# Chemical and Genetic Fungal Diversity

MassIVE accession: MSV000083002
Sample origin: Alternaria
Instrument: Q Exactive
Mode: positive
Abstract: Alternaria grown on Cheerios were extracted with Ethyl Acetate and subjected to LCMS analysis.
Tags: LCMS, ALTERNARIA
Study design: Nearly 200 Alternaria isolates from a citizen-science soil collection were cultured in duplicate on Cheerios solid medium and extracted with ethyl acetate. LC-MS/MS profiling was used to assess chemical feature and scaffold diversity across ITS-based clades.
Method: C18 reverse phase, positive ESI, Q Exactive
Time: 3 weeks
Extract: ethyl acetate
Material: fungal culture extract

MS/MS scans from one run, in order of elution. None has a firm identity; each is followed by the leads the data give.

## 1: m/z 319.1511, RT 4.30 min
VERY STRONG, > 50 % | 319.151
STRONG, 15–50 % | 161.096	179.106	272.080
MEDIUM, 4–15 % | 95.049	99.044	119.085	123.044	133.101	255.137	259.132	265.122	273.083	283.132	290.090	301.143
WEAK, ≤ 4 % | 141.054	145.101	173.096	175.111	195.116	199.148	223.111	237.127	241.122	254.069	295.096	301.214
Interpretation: By mass alone: 145.101 C11H13+, 141.054 C7H9O3+, 133.101 C10H13+, 123.044 C7H7O2+, 119.085 C9H11+, 99.044 C5H7O2+, 95.049 C6H7O+.

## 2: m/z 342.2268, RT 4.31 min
VERY STRONG, > 50 % | 123.044 [C7H7O2+]	278.049	319.076
STRONG, 15–50 % | 81.070 [C6H9+]	95.049 [C6H7O+]	95.085 [C7H11+]	107.085 [C8H11+]	119.085 [C9H11+]	145.101 [C11H13+]	147.116 [C11H15+]	157.101 [C12H13+]	159.116 [C12H15+]	185.132 [C14H17+]	187.148 [C14H19+]	201.090	203.104	203.142	213.127 [C15H17O+]	225.127 [C16H17O+]	297.184	307.168	309.184	325.179
MEDIUM, 4–15 % | 109.101 [C8H13+]	161.096 [C11H13O+]	183.116 [C14H15+]	189.089	279.052
Interpretation: C18H32NO5+; most likely C18H28O5 as [M+NH4]+. No structure assigned. A better scan would help confirm this.

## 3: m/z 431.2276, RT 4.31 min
VERY STRONG, > 50 % | 74.060 [C3H8NO+]	132.080 [C9H10N+]	187.144 [C9H19N2O2+]	188.070 [C11H10NO2+]	189.102 [C11H13N2O+]	217.097 [C12H13N2O2+]	318.144 [C16H20N3O4+]
STRONG, 15–50 % | 58.065 [C3H8N+]	86.096 [C5H12N+]	98.060 [C5H8NO+]	214.107 [C10H16NO4+]	215.137	273.159 [C16H21N2O2+]	274.154 [C15H20N3O2+]	312.170 [C18H22N3O2+]	330.180 [C18H24N3O3+]	412.284	413.193 [C22H27N3O5+•]
MEDIUM, 4–15 % | 91.054 [C7H7+]	130.050 [C5H8NO3+]	160.075 [C10H10NO+]	169.133 [C9H17N2O+]	245.165	300.133 [C16H18N3O3+]	319.146	374.206 [C20H28N3O4+]	387.234	400.185 [C21H26N3O5+]
Interpretation: Tentatively CC(C)CC1NC(=O)C(CO)N(C)C(=O)CNC(=O)C(=Cc2ccccc2)N(C)C1=O or a related isomer (C22H30N4O5, [M+H]+).
Ranked candidates for C22H30N4O5 [M+H]+: CC(C)CC1NC(=O)C(CO)N(C)C(=O)CNC(=O)C(=Cc2ccccc2)N(C)C1=O (0.38) | CCC(C)C1NC(=O)C(CO)N(C)C(=O)CNC(=O)C(=Cc2ccccc2)N(C)C1=O (in silico) (0.03) | not listed (0.59)

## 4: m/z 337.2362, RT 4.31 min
VERY STRONG, > 50 % | 185.132 [C14H17+]	229.158	301.215 [C20H29O2+]	337.237 [C20H33O4+ precursor]
STRONG, 15–50 % | 119.085 [C9H11+]	133.101 [C10H13+]	161.096 [C11H13O+]	179.106 [C11H15O2+]	187.148 [C14H19+]	199.148	240.966	241.194 [C18H25+]	243.174 [C17H23O+]	258.197 [C18H26O+•]	259.204 [C18H27O+]	283.205 [C20H27O+]	319.225 [C20H31O3+]
MEDIUM, 4–15 % | 107.085 [C8H11+]	139.111 [C9H15O+]	145.101 [C11H13+]	157.101 [C12H13+]	159.116 [C12H15+]	171.116 [C13H15+]	175.111 [C12H15O+]	177.127 [C12H17O+]	189.127 [C13H17O+]	201.163 [C15H21+]	319.153
Interpretation: C20H33O4+; most likely C20H32O4 as [M+H]+. No structure assigned.

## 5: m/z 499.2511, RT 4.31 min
VERY STRONG, > 50 % | 338.167 [C14H25N3NaO5+]
STRONG, 15–50 % | 140.031 [C4H7NNaO3+]	207.073 [C8H12N2NaO3+]	225.084 [C8H14N2NaO4+]	499.251 [C24H36N4NaO6+ precursor]
MEDIUM, 4–15 % | 339.170
Interpretation: Best ion formula, uncertain: C24H36N4NaO6+.

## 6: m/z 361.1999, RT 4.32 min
VERY STRONG, > 50 % | 95.049 [C6H7O+]	123.044 [C7H7O2+]	145.101 [C11H13+]	325.179 [C21H25O3+]	343.189 [C21H27O4+]	344.057	361.199 [C21H29O5+ precursor]
STRONG, 15–50 % | 81.070 [C6H9+]	95.085 [C7H11+]	107.085 [C8H11+]	109.101 [C8H13+]	119.085 [C9H11+]	121.101	133.101 [C10H13+]	141.054 [C7H9O3+]	147.116 [C11H15+]	169.049 [C8H9O4+]	175.147 [C13H19+]	177.090 [C11H13O2+]	179.070 [C10H11O3+]	201.090 [C13H13O2+]	201.127 [C14H17O+]	203.142 [C14H19O+]	221.152 [C14H21O2+]	279.173 [C20H23O+]	297.184 [C20H25O2+]	307.168 [C21H23O2+]	326.047
Interpretation: C21H29O5+; most likely C21H28O5 as [M+H]+. No structure assigned.

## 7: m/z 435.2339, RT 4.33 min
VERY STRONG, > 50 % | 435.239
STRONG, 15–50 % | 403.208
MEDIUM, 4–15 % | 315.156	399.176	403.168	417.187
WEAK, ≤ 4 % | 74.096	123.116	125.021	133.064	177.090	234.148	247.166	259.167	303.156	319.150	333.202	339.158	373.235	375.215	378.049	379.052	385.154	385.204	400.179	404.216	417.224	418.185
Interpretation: Precursor loses H2O to 417.224, CH4O to 403.208. By mass alone: 123.116 C9H15+, 74.096 C4H12N+.

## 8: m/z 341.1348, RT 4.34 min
VERY STRONG, > 50 % | 341.135 [C18H22NaO5+ precursor]
MEDIUM, 4–15 % | 95.049 [C6H7O+]	123.044 [C7H7O2+]	145.101 [C11H13+]	163.036 [C7H8NaO3+]	187.148 [C14H19+]	201.088 [C11H14NaO2+]	278.049	309.184	319.076	323.163
WEAK, ≤ 4 % | 81.070 [C6H9+]	95.085 [C7H11+]	107.085 [C8H11+]	147.116 [C11H15+]	157.100 [C12H13+]	173.132 [C13H17+]	185.132 [C14H17+]	197.130	201.127 [C14H17O+]	225.126 [C16H17O+]	237.163	267.137 [C18H19O2+]	281.189	285.148	291.173	295.168	323.199
Interpretation: C18H22NaO5+; most likely C18H22O5 as [M+Na]+. No structure assigned.
